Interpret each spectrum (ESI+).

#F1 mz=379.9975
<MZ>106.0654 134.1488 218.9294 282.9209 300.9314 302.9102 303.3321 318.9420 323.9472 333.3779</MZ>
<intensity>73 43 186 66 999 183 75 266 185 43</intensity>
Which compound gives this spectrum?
Likely inorganic or metal-containing ion. Retention time: 3.4 min.

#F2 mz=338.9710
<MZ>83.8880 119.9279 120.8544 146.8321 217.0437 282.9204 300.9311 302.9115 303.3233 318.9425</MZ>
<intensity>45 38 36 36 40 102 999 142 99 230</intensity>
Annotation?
Likely inorganic or metal-containing ion. Retention time: 3.4 min.

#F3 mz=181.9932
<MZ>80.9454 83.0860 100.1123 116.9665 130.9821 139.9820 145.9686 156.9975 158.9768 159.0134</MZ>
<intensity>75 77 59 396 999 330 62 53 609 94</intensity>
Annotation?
Likely inorganic or metal-containing ion. Retention time: 3.4 min.

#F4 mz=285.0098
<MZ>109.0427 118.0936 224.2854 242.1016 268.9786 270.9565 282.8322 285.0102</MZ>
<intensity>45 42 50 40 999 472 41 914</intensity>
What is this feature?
Likely inorganic or metal-containing ion. Retention time: 3.5 min.

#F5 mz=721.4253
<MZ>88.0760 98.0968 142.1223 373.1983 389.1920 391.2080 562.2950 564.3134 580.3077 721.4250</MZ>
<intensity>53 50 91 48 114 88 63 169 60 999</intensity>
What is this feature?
[M+Na]+ of C36H62N2O11; best candidate, uncertain: COC1C(O)CC(=O)OC(C)CC=CC=CC(OC2CCC(N(C)C)C(C)O2)C(C)CC(CC=O)C1OC1OC(C)C(O)C(N(C)C)C1O. Class: Organooxygen compounds. Retention time: 3.5 min.
Ranked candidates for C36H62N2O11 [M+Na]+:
- 0.56 COC1C(O)CC(=O)OC(C)CC=CC=CC(OC2CCC(N(C)C)C(C)O2)C(C)CC(CC=O)C1OC1OC(C)C(O)C(N(C)C)C1O
- 0.03 COC1C(O)CC(=O)OC(C)CC=CC=CC(OC2CC(N(C)C)CC(C)O2)C(C)CC(CC=O)C1OC1OC(C)C(O)C(N(C)C)C1O (in silico)
- 0.41 none of these
Assigned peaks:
- 721.4250 C36H62N2NaO11+ precursor
- 564.3134 C28H47NNaO9+
- 391.2080 C17H31N2O8+
- 389.1920 C17H29N2O8+
- 142.1223 C8H16NO+
- 98.0968 C6H12N+
- 88.0760 C4H10NO+

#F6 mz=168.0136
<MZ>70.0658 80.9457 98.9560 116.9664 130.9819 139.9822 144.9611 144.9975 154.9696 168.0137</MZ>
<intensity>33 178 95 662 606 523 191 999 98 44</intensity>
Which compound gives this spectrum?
Likely inorganic or metal-containing ion. Retention time: 3.5 min.

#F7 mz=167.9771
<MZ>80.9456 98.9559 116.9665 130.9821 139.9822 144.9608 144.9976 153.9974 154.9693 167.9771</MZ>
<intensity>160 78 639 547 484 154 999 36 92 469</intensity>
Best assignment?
Likely inorganic or metal-containing ion. Retention time: 3.5 min.

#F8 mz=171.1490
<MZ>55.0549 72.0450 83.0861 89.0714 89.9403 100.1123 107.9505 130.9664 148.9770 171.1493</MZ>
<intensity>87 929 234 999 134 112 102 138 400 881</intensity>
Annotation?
Ion C9H19N2O+, likely [M+H]+ of C9H18N2O; structure open. Retention time: 3.6 min.
Ranked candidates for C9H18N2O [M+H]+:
- 0.49 3-Cyclohexyl-1,1-dimethylurea, CN(C)C(=O)NC1CCCCC1
- 0.51 none of these
Assigned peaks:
- 171.1493 C9H19N2O+ precursor
- 100.1123 C6H14N+ (loss of C3H5NO)
- 89.0714 C3H9N2O+ (loss of C6H10)
- 83.0861 C6H11+ (loss of C3H8N2O)
- 72.0450 C3H6NO+ (loss of C6H13N)
- 55.0549 C4H7+

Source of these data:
Instrument: Q Exactive HF
Preparation in this study: Natural product mixture at 5 ug/mL; Q Exactive HF; acquisition modes DDA, DIA (SWATH-like) and AIF.
Material: mixture of natural product standards
Method: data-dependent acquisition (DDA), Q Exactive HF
Run type: standard
Dose: 5 ug/mL
Study: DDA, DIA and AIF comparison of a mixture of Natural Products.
